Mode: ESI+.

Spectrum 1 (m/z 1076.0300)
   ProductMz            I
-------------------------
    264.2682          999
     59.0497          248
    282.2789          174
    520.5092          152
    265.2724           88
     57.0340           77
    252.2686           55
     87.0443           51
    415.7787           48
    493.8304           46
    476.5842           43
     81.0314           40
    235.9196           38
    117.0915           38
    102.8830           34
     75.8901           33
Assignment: Likely the lipid Cer 34:1;O2 (C34H67NO3, [2M+H]+). Another ion of the same compound would help confirm this. tR 7.1 min.
Fragment ions: 282.2789 C18H36NO+; 264.2682 C18H34N+; 252.2686 C17H34N+; 87.0443 C4H7O2+; 59.0497 C3H7O+; 57.0340 C3H5O+

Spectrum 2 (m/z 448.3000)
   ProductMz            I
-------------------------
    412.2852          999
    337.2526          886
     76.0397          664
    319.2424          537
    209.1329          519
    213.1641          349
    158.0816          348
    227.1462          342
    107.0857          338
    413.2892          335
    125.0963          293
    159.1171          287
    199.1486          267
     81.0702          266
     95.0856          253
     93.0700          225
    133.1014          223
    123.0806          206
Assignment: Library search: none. No confident formula. Fragments with one fitting formula: 159.1171 C12H15+, 158.0816 C7H12NO3+, 133.1014 C10H13+, 107.0857 C8H11+, 95.0856 C7H11+, 93.0700 C7H9+, 81.0702 C6H9+, 76.0397 C2H6NO2+. tR 2.7 min.

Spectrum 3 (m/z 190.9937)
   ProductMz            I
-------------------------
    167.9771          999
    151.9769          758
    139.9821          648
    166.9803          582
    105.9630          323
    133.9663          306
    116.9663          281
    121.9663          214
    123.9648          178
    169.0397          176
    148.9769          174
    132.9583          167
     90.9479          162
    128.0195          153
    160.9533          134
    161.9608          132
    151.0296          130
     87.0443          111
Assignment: Likely inorganic or metal-containing ion. tR 8.2 min.

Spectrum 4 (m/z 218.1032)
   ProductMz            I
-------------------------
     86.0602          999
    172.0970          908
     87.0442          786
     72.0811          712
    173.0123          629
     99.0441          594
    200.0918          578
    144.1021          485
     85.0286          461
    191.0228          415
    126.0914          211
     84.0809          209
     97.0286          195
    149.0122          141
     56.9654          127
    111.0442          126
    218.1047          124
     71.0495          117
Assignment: Ion formula probably C9H16NO5+. tR 0.5 min.
Fragment ions: 218.1047 C9H16NO5+ precursor; 200.0918 C9H14NO4+ (H2O lost); 172.0970 C8H14NO3+ (CH2O2 lost); 144.1021 C7H14NO2+ (C2H2O3 lost); 126.0914 C7H12NO+ (C2H4O4 lost); 111.0442 C6H7O2+; 99.0441 C5H7O2+; 97.0286 C5H5O2+; 87.0442 C4H7O2+; 86.0602 C4H8NO+; 85.0286 C4H5O2+; 84.0809 C5H10N+; 72.0811 C4H10N+; 71.0495 C4H7O+

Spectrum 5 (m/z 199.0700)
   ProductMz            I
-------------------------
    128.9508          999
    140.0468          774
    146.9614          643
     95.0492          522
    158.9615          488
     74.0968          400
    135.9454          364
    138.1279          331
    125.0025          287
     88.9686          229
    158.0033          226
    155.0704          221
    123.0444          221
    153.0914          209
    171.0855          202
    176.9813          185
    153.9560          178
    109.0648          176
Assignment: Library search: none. No confident formula. Fragments with one fitting formula: 123.0444 C7H7O2+, 74.0968 C4H12N+. tR 1.0 min.

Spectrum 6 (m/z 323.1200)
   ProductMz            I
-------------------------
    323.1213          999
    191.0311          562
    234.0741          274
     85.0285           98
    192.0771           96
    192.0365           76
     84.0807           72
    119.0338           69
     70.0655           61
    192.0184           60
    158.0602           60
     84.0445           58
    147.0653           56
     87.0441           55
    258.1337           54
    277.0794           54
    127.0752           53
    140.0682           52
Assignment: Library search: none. No confident formula. Fragments with one fitting formula: 87.0441 C4H7O2+, 85.0285 C4H5O2+, 84.0807 C5H10N+, 84.0445 C4H6NO+, 70.0655 C4H8N+. tR 0.6 min.

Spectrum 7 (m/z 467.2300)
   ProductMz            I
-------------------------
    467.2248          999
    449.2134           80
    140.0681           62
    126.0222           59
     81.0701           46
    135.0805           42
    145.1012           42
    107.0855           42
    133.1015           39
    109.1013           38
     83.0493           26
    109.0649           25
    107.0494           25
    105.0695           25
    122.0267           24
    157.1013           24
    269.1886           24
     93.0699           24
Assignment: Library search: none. No confident formula. Fragments with one fitting formula: 157.1013 C12H13+, 145.1012 C11H13+, 133.1015 C10H13+, 109.1013 C8H13+, 107.0855 C8H11+, 105.0695 C8H9+, 93.0699 C7H9+, 81.0701 C6H9+. tR 2.0 min.

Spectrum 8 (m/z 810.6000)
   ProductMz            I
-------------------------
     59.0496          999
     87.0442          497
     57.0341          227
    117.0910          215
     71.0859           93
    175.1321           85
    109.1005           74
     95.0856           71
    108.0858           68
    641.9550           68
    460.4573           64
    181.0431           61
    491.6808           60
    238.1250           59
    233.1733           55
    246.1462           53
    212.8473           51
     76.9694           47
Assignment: The ion is C46H85NO8P+. Likely class: Glycerophospholipids. A better scan would help confirm this. tR 6.3 min.
Fragment ions: 175.1321 C9H19O3+; 117.0910 C6H13O2+; 109.1005 C8H13+; 95.0856 C7H11+; 87.0442 C4H7O2+; 71.0859 C5H11+; 59.0496 C3H7O+; 57.0341 C3H5O+

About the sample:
Species: Homo sapiens
MS platform: Q Exactive
This injection: method: C18 reverse phase, positive ESI, Q Exactive; time: day 2; extract: ethanol-water (9:1); material: feces
